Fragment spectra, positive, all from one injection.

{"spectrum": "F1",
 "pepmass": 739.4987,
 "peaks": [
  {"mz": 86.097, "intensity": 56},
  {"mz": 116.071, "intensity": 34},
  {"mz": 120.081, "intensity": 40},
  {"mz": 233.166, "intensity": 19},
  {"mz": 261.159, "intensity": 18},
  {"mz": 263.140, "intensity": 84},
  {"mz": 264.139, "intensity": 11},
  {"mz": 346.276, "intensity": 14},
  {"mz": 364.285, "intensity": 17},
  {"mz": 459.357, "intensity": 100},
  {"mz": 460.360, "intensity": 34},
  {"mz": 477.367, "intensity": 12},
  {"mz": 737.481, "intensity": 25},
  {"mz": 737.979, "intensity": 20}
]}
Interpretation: Likely formula C42H66N4O7 ([M+H]+, ion C42H67N4O7+). Class: Carboxylic acids and derivatives. This scan alone may not settle the call. tR 7.8 min.
Peaks:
- 86.097 C5H12N+
- 116.071 C5H10NO2+
- 120.081 C8H10N+
- 233.166 C14H21N2O+
- 263.140 C14H19N2O3+
- 264.139 C18H18NO+
- 346.276 C22H36NO2+
- 459.357 C23H47N4O5+
- 477.367 C23H49N4O6+

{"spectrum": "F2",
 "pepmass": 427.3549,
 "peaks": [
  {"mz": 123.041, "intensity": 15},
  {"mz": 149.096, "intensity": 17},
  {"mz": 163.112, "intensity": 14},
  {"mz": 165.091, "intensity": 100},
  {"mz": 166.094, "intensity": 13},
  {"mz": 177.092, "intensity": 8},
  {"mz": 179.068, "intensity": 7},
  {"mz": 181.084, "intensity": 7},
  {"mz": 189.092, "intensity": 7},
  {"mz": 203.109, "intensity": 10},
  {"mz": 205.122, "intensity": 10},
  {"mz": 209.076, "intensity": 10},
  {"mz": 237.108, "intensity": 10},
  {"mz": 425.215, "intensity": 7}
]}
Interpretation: Ion formula C29H47O2+; adduct and structure open. This scan alone may not settle the call. tR 8.2 min.
Peaks:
- 149.096 C10H13O+
- 163.112 C11H15O+
- 165.091 C10H13O2+
- 177.092 C11H13O2+
- 189.092 C12H13O2+
- 205.122 C13H17O2+
Chance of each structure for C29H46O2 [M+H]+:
- CC(C)=CCCC(C)=CCCC(C)CCCC1(C)CCc2c(C)c(O)c(C)c(C)c2O1 (0.09)
- Cc1c(C)c2c(c(C)c1O)CCC(C)(CCCC(C)CC=CC(C)C=CCC(C)C)O2 (0.03)
- other (0.88)

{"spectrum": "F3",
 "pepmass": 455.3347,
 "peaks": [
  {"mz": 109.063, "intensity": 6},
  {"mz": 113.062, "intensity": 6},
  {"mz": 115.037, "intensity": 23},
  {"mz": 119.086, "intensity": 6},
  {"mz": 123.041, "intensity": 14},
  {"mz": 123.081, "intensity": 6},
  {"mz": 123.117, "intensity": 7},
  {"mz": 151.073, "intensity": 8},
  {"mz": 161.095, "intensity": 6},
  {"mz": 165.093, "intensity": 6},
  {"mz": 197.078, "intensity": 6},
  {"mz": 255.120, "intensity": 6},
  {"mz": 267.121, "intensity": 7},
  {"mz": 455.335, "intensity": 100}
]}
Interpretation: Tentative composition C24H48NaO6+. This scan alone may not settle the call. tR 7.2 min.

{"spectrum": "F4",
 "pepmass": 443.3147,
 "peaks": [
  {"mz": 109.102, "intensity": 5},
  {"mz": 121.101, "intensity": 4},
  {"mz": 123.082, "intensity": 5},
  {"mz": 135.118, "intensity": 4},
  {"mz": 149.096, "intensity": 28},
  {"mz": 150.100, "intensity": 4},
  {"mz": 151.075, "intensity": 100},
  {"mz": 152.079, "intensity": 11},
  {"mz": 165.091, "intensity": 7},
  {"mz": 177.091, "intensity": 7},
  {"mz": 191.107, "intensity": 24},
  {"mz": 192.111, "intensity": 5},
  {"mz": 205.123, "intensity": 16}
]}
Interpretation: Tentatively CC(=CCCC1(C)CCc2c(C)c(O)cc(C)c2O1)CCC=C(C)CCCC(C)C(=O)O or a related isomer (C28H42O4, [M+H]+). Class: Prenol lipids. tR 7.8 min.
Peaks:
- 109.102 C8H13+
- 121.101 C9H13+
- 135.118 C10H15+
- 149.096 C10H13O+
- 151.075 C9H11O2+
- 165.091 C10H13O2+
- 177.091 C11H13O2+
- 191.107 C12H15O2+
- 205.123 C13H17O2+
Chance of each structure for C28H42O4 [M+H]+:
- CC(=CCCC1(C)CCc2c(C)c(O)cc(C)c2O1)CCC=C(C)CCCC(C)C(=O)O (0.08)
- COc1cc(C)c2c(c1)CCC(C)(CCC=C(C)CCC=C(C)CCCC(C)C(=O)O)O2 (0.08)
- CC(=CCCC1(C)CCc2cc(O)c(C)c(C)c2O1)CCC=C(C)CCCC(C)C(=O)O (in silico) (0.07)
- COC(=O)C(C)CCCC(C)=CCCC(C)=CCCC1(C)CCc2cc(O)cc(C)c2O1 (0.04)
- other (0.73)

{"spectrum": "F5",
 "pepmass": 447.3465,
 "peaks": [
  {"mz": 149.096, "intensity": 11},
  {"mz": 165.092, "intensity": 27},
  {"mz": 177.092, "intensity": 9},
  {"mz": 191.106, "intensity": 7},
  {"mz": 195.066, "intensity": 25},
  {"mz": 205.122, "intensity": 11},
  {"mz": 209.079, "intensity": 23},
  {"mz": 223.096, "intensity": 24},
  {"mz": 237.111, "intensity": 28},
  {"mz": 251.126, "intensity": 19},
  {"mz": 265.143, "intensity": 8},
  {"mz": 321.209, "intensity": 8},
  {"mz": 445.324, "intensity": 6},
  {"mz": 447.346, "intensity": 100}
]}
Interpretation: Tentative composition C26H48NaO4+. This scan alone may not settle the call. tR 8.2 min.
Peaks:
- 149.096 C10H13O+
- 165.092 C10H13O2+
- 177.092 C11H13O2+
- 191.106 C10H16NaO2+
- 205.122 C13H17O2+
- 209.079 C9H14NaO4+
- 223.096 C10H16NaO4+
- 237.111 C11H18NaO4+
- 251.126 C12H20NaO4+
- 265.143 C13H22NaO4+
- 447.346 C26H48NaO4+ precursor
Chance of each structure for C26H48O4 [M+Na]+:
- DINCH, CC(C)CCCCCCOC(=O)C1CCCCC1C(=O)OCCCCCCC(C)C (0.17)
- other (0.83)

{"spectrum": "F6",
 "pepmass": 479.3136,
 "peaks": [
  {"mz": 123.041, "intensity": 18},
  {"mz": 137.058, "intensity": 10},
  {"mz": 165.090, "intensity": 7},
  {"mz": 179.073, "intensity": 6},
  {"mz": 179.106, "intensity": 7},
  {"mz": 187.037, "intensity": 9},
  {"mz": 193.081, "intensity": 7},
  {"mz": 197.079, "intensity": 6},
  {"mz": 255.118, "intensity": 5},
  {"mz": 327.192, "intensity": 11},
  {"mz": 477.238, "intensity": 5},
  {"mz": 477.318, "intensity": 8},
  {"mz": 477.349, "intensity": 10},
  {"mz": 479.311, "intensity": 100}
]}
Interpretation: No annotation. tR 7.6 min.

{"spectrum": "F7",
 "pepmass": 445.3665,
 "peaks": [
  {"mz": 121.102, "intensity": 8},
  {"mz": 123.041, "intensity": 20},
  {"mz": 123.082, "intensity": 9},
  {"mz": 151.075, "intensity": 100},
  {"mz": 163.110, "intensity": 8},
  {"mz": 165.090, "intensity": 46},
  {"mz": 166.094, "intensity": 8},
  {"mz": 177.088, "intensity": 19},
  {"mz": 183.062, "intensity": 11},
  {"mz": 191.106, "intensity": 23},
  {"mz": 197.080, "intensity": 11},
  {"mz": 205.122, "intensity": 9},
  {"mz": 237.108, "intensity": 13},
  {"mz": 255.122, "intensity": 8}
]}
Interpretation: Tentative composition C29H49O3+. This scan alone may not settle the call. tR 8.3 min.

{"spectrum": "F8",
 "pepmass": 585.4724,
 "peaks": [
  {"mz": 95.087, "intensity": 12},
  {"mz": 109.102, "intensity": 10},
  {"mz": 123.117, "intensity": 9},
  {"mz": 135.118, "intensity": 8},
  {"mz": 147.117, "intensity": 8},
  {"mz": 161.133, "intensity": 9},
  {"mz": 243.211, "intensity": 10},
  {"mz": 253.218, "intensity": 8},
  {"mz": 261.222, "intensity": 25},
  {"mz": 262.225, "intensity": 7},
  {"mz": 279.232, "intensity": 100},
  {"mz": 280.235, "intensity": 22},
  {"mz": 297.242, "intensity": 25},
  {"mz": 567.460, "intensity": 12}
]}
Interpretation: Tentative composition C34H65O7+. tR 7.4 min.
Peaks:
- 95.087 C7H11+
- 109.102 C8H13+
- 123.117 C9H15+
- 135.118 C10H15+
- 147.117 C11H15+
- 161.133 C12H17+
- 243.211 C18H27+
- 253.218 C16H29O2+
- 261.222 C18H29O+
- 279.232 C18H31O2+
- 297.242 C18H33O3+

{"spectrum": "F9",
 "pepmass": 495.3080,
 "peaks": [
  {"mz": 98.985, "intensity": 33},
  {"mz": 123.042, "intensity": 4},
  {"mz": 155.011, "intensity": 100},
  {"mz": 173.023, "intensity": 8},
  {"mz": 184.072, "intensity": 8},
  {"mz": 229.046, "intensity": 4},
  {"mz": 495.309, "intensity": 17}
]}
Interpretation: Tentatively the lipid LPG O-18:2 (C24H47O8P, [M+H]+). tR 7.1 min.
Peaks:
- 98.985 H4O4P+
- 155.011 C3H8O5P+
- 173.023 C3H10O6P+
- 495.309 C24H48O8P+ precursor

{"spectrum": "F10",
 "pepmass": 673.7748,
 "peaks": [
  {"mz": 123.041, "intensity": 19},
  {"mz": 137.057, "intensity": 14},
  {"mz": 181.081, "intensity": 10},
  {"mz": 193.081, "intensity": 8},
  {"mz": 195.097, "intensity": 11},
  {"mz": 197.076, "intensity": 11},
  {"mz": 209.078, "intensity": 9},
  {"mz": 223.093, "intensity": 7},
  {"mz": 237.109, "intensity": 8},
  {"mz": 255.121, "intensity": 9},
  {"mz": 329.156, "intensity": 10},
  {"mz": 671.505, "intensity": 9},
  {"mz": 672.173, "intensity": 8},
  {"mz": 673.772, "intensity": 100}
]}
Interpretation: No annotation. tR 9.4 min.

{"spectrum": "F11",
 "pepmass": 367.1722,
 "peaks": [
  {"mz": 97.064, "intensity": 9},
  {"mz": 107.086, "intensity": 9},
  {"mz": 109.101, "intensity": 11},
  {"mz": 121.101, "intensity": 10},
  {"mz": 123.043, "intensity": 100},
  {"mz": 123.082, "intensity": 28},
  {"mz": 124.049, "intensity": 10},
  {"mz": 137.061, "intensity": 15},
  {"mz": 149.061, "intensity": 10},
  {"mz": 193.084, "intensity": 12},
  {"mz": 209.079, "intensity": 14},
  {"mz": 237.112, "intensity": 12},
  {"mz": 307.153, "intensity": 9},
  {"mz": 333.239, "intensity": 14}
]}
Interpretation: By mass alone: 123.082 C8H11O+, 121.101 C9H13+, 109.101 C8H13+, 107.086 C8H11+. tR 7.4 min.

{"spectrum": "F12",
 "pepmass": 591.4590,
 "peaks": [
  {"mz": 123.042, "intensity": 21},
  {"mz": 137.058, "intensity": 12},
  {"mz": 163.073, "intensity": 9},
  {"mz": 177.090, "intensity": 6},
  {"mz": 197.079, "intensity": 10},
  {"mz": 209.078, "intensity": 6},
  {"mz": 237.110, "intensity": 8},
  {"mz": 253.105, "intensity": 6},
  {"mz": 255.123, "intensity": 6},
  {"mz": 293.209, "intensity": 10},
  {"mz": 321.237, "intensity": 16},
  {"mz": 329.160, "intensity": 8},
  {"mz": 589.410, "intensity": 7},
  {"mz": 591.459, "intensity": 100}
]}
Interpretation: Tentative composition C34H64NaO6+. This scan alone may not settle the call. tR 8.3 min.
Peaks:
- 123.042 C5H8NaO2+
- 137.058 C6H10NaO2+
- 163.073 C8H12NaO2+
- 177.090 C9H14NaO2+
- 197.079 C8H14NaO4+
- 209.078 C9H14NaO4+
- 237.110 C11H18NaO4+
- 253.105 C11H18NaO5+
- 255.123 C13H19O5+
- 293.209 C16H30NaO3+
- 591.459 C34H64NaO6+ precursor
Chance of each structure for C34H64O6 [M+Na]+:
- 4,7-di(nonanoyloxy)heptyl nonanoate, CCCCCCCCC(=O)OCCCC(CCCOC(=O)CCCCCCCC)OC(=O)CCCCCCCC (0.10)
- other (0.90)

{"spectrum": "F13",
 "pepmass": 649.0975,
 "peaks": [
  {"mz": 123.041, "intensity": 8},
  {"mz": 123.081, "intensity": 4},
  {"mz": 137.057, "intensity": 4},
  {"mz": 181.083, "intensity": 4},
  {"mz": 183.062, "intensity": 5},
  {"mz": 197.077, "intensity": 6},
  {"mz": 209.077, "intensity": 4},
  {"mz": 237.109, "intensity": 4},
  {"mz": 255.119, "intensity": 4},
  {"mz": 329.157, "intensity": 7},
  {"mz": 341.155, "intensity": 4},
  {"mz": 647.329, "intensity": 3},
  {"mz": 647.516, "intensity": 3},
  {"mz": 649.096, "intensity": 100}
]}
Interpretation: Tentative formulas, best first: C18H25N4O22+ (87% of fragment height). tR 9.7 min.

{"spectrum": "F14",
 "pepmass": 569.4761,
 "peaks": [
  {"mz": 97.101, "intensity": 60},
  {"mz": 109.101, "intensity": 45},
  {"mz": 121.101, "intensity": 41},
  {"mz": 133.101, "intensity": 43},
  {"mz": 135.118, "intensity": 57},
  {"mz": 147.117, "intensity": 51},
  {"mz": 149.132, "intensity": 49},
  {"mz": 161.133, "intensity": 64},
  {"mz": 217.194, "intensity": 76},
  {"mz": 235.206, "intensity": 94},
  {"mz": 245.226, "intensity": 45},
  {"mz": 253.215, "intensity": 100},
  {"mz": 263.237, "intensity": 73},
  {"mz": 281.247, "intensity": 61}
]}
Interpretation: By mass alone: 161.133 C12H17+, 149.132 C11H17+, 147.117 C11H15+, 135.118 C10H15+, 133.101 C10H13+, 121.101 C9H13+, 109.101 C8H13+. tR 8.3 min.

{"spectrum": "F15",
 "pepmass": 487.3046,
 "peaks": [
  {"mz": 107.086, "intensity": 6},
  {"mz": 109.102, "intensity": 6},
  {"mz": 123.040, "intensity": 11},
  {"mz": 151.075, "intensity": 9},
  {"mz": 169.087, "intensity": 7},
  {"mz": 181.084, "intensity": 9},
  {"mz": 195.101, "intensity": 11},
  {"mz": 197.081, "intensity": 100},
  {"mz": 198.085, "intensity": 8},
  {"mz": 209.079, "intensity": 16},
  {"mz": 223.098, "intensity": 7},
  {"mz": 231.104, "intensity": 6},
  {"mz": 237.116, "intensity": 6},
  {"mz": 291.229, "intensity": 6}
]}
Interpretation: Tentative composition C29H43O6+. This scan alone may not settle the call. tR 7.9 min.
Peaks:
- 107.086 C8H11+
- 109.102 C8H13+
- 169.087 C9H13O3+
- 197.081 C10H13O4+
- 223.098 C12H15O4+
- 231.104 C14H15O3+

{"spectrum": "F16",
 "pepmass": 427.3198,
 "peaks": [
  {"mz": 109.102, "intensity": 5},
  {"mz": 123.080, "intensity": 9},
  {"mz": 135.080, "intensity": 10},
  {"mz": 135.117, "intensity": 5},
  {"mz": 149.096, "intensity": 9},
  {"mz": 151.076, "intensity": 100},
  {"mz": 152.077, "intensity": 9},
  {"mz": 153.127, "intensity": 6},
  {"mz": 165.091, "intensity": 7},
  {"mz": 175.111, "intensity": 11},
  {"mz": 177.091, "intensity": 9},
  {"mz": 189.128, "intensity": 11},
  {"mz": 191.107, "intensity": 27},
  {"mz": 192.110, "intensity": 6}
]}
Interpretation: Tentative composition C28H43O3+. This scan alone may not settle the call. tR 7.1 min.
Peaks:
- 109.102 C8H13+
- 123.080 C8H11O+
- 135.080 C9H11O+
- 135.117 C10H15+
- 151.076 C9H11O2+
- 153.127 C10H17O+
- 165.091 C10H13O2+
- 177.091 C11H13O2+
- 189.128 C13H17O+
- 191.107 C12H15O2+

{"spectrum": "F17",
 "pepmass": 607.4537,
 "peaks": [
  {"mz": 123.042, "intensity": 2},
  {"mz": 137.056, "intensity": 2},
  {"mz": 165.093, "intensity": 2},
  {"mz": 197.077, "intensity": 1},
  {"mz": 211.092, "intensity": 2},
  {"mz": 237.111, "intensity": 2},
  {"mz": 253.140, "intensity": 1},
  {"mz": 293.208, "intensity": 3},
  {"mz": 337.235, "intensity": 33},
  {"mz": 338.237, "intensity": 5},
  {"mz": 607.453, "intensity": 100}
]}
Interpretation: Tentative composition C34H64NaO7+. This scan alone may not settle the call. tR 7.4 min.
Peaks:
- 123.042 C5H8NaO2+
- 237.111 C11H18NaO4+
- 293.208 C16H30NaO3+
- 337.235 C18H34NaO4+
- 607.453 C34H64NaO7+ precursor

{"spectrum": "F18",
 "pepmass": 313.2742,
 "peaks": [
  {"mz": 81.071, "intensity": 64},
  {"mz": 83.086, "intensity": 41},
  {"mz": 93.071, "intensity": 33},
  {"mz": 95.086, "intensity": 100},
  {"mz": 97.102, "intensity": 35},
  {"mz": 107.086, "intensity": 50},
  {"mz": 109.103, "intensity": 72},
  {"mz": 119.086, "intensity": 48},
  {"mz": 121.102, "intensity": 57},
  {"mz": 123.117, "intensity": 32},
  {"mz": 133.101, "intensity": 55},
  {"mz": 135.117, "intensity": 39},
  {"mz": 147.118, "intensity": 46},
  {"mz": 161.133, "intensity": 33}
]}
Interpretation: Likely formula C19H36O3 ([M+H]+, ion C19H37O3+). tR 7.6 min.
Peaks:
- 81.071 C6H9+
- 83.086 C6H11+
- 93.071 C7H9+
- 95.086 C7H11+
- 97.102 C7H13+
- 107.086 C8H11+
- 109.103 C8H13+
- 119.086 C9H11+
- 121.102 C9H13+
- 123.117 C9H15+
- 133.101 C10H13+
- 135.117 C10H15+
- 147.118 C11H15+
- 161.133 C12H17+

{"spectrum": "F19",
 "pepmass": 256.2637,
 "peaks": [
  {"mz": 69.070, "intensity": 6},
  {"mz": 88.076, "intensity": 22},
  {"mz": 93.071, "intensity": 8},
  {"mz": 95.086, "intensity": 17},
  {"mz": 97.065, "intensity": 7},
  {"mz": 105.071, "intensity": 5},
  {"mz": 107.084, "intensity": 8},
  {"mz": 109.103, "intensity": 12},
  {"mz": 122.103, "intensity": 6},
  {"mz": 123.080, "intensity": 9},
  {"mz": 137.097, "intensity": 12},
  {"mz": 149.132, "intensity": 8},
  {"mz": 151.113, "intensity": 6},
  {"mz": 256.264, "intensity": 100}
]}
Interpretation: Likely formula C16H33NO ([M+H]+, ion C16H34NO+). tR 7.8 min.

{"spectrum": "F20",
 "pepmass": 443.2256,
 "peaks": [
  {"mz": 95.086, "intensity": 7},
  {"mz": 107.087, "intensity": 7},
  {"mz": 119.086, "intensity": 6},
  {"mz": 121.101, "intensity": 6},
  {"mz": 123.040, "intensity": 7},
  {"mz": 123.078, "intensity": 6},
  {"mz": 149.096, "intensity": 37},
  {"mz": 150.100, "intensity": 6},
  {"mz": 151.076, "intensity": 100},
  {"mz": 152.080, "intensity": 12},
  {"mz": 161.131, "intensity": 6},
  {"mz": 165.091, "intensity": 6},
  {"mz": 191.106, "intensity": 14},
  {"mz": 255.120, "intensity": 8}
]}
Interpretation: By mass alone: 121.101 C9H13+, 119.086 C9H11+, 95.086 C7H11+. tR 7.7 min.

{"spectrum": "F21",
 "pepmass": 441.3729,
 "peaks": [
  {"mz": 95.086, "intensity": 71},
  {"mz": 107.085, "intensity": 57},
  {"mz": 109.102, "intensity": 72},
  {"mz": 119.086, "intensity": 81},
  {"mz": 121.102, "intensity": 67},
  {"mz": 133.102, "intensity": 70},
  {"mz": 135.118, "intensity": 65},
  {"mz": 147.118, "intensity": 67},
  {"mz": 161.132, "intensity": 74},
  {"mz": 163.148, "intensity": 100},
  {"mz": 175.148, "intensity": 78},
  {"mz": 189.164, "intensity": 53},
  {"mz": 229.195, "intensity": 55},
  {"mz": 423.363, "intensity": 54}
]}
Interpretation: Ion formula C30H49O2+; adduct and structure open. Class: Prenol lipids. tR 7.4 min.
Peaks:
- 95.086 C7H11+
- 107.085 C8H11+
- 109.102 C8H13+
- 119.086 C9H11+
- 121.102 C9H13+
- 133.102 C10H13+
- 135.118 C10H15+
- 147.118 C11H15+
- 175.148 C13H19+
- 189.164 C14H21+
- 423.363 C30H47O+ (H2O lost)

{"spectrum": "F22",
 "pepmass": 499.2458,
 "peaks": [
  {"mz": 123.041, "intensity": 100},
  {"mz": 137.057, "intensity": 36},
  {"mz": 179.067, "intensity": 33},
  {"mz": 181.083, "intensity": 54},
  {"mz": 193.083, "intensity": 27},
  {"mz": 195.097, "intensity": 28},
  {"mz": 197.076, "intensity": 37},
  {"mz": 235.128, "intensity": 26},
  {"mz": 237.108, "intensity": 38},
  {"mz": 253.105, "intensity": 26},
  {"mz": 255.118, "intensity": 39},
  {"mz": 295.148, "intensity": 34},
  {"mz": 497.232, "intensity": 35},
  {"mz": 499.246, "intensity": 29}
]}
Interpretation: No annotation. tR 9.8 min.

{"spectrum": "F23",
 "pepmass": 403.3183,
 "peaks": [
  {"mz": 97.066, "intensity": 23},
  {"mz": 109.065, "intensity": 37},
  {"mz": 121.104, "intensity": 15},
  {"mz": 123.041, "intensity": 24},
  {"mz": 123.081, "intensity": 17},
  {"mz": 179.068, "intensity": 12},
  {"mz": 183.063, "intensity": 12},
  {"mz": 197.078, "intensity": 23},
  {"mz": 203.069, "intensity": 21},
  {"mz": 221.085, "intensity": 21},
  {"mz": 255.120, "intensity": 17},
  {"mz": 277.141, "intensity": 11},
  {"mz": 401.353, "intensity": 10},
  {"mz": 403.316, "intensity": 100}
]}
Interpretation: By mass alone: 97.066 C6H9O+. tR 8.1 min.

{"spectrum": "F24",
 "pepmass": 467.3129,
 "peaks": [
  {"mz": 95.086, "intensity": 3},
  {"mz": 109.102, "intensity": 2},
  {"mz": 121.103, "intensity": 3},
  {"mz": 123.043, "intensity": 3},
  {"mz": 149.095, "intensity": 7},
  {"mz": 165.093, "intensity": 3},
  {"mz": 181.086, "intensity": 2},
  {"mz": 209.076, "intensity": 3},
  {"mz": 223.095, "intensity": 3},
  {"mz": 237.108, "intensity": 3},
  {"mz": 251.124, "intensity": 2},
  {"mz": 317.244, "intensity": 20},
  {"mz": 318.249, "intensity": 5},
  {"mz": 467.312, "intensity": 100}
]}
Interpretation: Tentative composition C28H44NaO4+. Another ion of the same compound would help confirm this. tR 7.2 min.

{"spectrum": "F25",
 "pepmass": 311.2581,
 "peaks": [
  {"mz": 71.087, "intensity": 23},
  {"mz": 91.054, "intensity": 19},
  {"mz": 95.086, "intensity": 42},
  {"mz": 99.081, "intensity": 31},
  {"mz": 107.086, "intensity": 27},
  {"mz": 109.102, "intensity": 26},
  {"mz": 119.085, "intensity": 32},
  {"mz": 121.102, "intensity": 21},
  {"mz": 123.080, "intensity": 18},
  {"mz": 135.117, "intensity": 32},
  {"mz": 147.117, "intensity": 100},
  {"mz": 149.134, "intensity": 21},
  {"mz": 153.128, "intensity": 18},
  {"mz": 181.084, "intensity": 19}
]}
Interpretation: Tentatively the lipid FA 18:2;O methyl ester (C19H34O3, [M+H]+). tR 8.0 min.
Peaks:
- 71.087 C5H11+
- 91.054 C7H7+
- 95.086 C7H11+
- 99.081 C6H11O+
- 107.086 C8H11+
- 109.102 C8H13+
- 119.085 C9H11+
- 121.102 C9H13+
- 123.080 C8H11O+
- 135.117 C10H15+
- 147.117 C11H15+
- 149.134 C11H17+
- 153.128 C10H17O+

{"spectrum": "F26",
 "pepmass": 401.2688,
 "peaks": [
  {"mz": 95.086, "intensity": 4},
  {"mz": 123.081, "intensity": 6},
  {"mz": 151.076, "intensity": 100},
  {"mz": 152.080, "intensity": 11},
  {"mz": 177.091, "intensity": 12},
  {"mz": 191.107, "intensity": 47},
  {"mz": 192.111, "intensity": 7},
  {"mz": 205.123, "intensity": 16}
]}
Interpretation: [M+H]+ of C25H36O4; best candidate, uncertain: 11'-carboxy-gamma-tocotrienol, CC(=CCCC1(C)CCc2cc(O)c(C)c(C)c2O1)CCC=C(C)CCC(=O)O. Class: Prenol lipids. tR 7.1 min.
Peaks:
- 95.086 C7H11+
- 123.081 C8H11O+
- 151.076 C9H11O2+
- 177.091 C11H13O2+
- 191.107 C12H15O2+
- 205.123 C13H17O2+
Chance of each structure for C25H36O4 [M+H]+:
- 11'-carboxy-gamma-tocotrienol, CC(=CCCC1(C)CCc2cc(O)c(C)c(C)c2O1)CCC=C(C)CCC(=O)O (0.58)
- other (0.42)

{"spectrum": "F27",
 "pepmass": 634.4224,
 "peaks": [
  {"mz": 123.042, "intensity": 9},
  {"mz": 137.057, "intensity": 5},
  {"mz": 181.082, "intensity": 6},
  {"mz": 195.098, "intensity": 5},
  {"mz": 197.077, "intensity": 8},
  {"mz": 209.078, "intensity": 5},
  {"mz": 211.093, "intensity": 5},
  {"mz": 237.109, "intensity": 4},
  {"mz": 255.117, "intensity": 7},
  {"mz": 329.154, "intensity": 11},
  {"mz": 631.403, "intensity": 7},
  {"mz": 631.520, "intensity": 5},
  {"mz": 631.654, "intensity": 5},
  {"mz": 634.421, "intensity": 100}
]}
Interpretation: No annotation. tR 9.7 min.

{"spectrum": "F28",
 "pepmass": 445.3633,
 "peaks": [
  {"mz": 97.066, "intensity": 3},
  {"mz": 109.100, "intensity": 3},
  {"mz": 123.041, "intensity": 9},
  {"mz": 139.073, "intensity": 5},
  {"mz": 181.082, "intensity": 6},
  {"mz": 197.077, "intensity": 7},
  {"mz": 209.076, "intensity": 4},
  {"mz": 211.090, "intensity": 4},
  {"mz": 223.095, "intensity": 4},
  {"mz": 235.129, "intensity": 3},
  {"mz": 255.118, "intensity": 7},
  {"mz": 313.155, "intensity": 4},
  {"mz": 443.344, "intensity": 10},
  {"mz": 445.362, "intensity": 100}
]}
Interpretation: By mass alone: 97.066 C6H9O+. tR 8.8 min.

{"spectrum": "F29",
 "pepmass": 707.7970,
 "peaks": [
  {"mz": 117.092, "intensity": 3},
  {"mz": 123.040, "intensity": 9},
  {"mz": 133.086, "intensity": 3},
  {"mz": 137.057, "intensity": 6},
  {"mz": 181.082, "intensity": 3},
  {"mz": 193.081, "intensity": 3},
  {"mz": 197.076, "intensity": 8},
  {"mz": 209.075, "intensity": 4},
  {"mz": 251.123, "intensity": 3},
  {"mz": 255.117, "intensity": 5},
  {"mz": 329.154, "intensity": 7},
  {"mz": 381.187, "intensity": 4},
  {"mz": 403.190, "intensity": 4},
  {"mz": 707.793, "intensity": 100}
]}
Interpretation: By mass alone: 117.092 C6H13O2+. tR 9.5 min.

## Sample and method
Source: Mus musculus
Mass spectrometer: maXis
Preparation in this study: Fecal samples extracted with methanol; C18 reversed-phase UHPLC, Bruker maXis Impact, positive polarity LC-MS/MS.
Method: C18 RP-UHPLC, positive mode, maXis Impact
Material: feces
Extract: methanol
Dataset: SEED Mouse Fecal
MassIVE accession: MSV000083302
